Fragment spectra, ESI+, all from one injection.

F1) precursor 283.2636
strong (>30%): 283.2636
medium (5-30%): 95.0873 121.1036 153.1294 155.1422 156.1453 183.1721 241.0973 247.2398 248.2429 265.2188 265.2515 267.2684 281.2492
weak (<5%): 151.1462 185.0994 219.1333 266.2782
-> The ion is C18H35O2+. Retention 361 s.

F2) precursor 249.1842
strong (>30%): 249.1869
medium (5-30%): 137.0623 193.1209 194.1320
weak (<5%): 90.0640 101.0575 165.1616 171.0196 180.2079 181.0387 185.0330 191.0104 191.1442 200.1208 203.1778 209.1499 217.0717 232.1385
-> Tentative composition C16H25O2+. This scan alone may not settle the call. Retention 361 s.
Peak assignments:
191.1442 = C13H19O+ loss of C3H6O
193.1209 = C12H17O2+ loss of C4H8
203.1778 = C15H23+ loss of CH2O2
249.1869 = precursor

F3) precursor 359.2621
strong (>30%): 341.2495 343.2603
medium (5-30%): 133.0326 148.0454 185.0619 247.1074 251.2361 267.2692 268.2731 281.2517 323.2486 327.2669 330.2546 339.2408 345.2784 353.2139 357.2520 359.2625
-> Tentative composition C23H35O3+. This scan alone may not settle the call. Retention 366 s.

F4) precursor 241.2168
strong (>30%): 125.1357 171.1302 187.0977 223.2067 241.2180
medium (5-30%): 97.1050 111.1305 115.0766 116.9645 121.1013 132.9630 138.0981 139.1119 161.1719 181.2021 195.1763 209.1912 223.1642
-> Tentative composition C15H29O2+. Retention 351 s.

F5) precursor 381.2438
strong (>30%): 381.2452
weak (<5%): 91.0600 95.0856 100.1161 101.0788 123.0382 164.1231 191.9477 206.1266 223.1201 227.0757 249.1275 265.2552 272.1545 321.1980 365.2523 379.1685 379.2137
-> Tentative composition C23H34NaO3+. Another ion of the same compound would help confirm this. Retention 363 s.

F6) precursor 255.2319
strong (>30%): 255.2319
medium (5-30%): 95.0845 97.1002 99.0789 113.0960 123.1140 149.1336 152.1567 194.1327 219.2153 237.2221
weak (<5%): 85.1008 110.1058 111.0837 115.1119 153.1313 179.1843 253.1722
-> Ion C16H31O2+, likely [M+H]+ of C16H30O2; structure open. Retention 367 s.

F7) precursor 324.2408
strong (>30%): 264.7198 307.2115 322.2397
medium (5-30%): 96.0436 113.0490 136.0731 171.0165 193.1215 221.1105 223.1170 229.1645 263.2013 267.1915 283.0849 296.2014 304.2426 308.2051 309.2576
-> No formula scored well. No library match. Retention 358 s.

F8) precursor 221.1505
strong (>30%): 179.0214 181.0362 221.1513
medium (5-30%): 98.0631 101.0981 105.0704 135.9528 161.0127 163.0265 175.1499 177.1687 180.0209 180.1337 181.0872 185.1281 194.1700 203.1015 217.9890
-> Mass differences fit 2 H2O to 185.1281. By mass alone: 101.0981 C6H13O+. No formula scored well. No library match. Retention 357 s.

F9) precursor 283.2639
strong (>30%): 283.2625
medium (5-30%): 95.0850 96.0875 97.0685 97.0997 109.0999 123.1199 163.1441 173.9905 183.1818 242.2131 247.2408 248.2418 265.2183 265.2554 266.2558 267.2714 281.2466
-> The ion is C18H35O2+. Retention 357 s.

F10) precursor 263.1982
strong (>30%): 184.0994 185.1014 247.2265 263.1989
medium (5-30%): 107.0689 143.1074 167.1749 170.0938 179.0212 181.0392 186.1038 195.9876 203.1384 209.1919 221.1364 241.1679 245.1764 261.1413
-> By mass alone: 107.0689 C4H11O3+. No formula scored well. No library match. Retention 362 s.

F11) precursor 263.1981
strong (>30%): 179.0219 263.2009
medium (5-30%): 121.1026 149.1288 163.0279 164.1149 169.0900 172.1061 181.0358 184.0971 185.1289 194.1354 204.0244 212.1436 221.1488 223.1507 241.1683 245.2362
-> No formula scored well. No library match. Retention 365 s.

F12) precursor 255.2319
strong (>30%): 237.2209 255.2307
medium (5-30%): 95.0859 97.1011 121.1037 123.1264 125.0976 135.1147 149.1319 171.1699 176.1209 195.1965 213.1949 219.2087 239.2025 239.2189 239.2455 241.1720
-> The ion is C16H31O2+. Retention 363 s.

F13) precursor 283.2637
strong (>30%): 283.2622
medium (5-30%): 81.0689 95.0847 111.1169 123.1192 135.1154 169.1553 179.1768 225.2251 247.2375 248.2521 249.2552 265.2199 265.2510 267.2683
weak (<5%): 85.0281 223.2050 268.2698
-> The ion is C18H35O2+. Retention 358 s.

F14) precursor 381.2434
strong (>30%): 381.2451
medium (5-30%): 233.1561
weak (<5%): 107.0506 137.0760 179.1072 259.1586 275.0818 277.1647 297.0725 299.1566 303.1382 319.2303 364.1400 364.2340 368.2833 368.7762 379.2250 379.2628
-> Tentative composition C23H34NaO3+. Another ion of the same compound would help confirm this. Retention 361 s.

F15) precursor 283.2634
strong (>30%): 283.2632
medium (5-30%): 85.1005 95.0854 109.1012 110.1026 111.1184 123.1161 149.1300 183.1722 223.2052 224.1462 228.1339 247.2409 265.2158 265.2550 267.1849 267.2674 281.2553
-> The ion is C18H35O2+. Retention 360 s.

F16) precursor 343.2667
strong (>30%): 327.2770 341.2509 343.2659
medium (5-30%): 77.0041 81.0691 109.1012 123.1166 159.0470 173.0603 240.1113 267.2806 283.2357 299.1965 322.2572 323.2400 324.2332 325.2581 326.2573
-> Mass differences fit H2O to 325.2581. No formula scored well. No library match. Retention 363 s.

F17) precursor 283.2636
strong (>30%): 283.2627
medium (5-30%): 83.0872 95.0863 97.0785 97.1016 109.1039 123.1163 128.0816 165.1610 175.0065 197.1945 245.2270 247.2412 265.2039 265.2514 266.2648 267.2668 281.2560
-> Tentative composition C18H35O2+. Retention 353 s.

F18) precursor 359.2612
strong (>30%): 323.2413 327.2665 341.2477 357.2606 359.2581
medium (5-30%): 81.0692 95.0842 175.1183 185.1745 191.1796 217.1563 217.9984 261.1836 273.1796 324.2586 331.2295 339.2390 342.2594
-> Tentative composition C23H35O3+. This scan alone may not settle the call. Retention 364 s.

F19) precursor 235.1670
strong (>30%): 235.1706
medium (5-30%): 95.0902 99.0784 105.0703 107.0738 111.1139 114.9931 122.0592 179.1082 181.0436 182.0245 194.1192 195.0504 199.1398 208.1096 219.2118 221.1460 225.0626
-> Tentative composition C15H23O2+. This scan alone may not settle the call. Retention 364 s.

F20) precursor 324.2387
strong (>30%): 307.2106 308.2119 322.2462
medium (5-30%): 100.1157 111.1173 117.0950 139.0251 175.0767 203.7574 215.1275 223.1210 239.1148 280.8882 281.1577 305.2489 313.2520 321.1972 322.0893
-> Mass differences fit NH3 to 307.2106. By mass alone: 111.1173 C8H15+. No formula scored well. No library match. Retention 366 s.

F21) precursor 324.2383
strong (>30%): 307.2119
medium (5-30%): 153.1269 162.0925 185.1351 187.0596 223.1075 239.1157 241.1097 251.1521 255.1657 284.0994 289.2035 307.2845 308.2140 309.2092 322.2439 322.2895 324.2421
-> Mass differences fit NH3 to 307.2119. Tentative formulas, best first: C15H34NO6+, score 0.26; C19H34NOS+, score 0.15. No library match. Retention 365 s.

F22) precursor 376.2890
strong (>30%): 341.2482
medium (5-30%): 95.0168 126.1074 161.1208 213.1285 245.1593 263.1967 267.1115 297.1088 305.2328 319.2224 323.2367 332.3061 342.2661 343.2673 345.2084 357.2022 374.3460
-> Tentative formulas, best first: C20H42NO3S+, score 0.37; C23H38NO3+, score 0.08. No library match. Retention 358 s.

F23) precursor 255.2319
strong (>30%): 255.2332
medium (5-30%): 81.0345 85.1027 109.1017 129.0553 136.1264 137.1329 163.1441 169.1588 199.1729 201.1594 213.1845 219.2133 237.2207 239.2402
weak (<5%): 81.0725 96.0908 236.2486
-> The ion is C16H31O2+. Retention 365 s.

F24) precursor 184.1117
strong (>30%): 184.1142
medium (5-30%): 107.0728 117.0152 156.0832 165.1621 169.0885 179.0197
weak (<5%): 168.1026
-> Tentative composition C13H14N+. Retention 352 s.

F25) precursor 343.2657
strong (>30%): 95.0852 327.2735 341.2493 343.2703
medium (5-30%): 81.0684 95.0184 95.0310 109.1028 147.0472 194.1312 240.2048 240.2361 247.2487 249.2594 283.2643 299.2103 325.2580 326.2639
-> Mass differences fit H2O to 325.2580. By mass alone: 109.1028 C8H13+. Tentative formulas, best first: C20H39O2S+, score 0.09. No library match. Retention 361 s.

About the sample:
Instrument: maXis
Study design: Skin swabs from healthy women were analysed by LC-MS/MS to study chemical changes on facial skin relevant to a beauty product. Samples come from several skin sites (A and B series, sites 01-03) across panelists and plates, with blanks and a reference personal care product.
Sample: run type: blank; method: C18 reverse phase, ESI positive, maXis
Data set: Shiseido skin samples
Keywords: skin, beauty products
Repository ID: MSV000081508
